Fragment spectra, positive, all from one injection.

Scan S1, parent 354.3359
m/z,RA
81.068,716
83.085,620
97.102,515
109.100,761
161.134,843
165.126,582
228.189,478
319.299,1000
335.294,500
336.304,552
Ion formula C22H44NO2+; adduct and structure open. This scan alone may not settle the call. Eluted at 12.0 min.

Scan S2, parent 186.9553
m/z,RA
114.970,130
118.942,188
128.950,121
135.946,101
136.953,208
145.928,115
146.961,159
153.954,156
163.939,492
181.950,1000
Likely inorganic or metal-containing ion. Eluted at 13.0 min.

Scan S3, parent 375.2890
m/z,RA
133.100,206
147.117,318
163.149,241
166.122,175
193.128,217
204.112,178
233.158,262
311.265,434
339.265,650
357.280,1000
Ion formula C24H39O3+; adduct and structure open. Eluted at 11.9 min.

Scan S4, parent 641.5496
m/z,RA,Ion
149.129,66,
163.149,55,
220.034,59,
249.188,57,
261.182,110,C17H25O2+
275.201,100,
321.253,65,
357.277,1000,C24H37O2+
358.283,194,
639.415,76,
Ion formula probably C42H73O4+. Eluted at 12.1 min.

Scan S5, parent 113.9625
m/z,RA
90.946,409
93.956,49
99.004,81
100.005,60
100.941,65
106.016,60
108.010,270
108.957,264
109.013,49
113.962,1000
Likely inorganic or metal-containing ion. Eluted at 12.8 min.

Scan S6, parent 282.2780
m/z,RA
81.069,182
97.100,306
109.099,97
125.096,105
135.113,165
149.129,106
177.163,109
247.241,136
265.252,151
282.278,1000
Ion formula C18H36NO+; adduct and structure open. Eluted at 12.0 min.

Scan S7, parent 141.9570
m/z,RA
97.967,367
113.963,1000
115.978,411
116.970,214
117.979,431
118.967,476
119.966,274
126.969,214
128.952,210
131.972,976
Likely inorganic or metal-containing ion. Eluted at 12.8 min.

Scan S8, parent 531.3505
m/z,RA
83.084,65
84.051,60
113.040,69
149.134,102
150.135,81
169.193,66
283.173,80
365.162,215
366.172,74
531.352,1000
Fragments with one fitting formula: 169.193 C12H25+, 83.084 C6H11+. Eluted at 11.7 min.

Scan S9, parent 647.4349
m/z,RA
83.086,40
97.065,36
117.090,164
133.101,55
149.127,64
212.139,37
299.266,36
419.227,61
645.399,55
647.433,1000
Fragments with one fitting formula: 149.127 C6H17N2O2+, 97.065 C6H9O+. Eluted at 11.8 min.

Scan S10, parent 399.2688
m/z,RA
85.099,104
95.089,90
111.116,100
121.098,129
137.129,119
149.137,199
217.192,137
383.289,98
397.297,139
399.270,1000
Fragments with one fitting formula: 111.116 C8H15+. Eluted at 11.7 min.

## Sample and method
Source: Homo sapiens
Acquired on: maXis
Study design: Human fecal swab extracts from a citizen-science cohort were profiled by untargeted LC-MS/MS to explore the stool metabolome. Samples were chosen to contrast antibiotic use history and the number of different plants eaten per week. Swab and solvent blanks were run alongside the samples.
Run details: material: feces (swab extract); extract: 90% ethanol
Project: AMG 500 09202016
Accession: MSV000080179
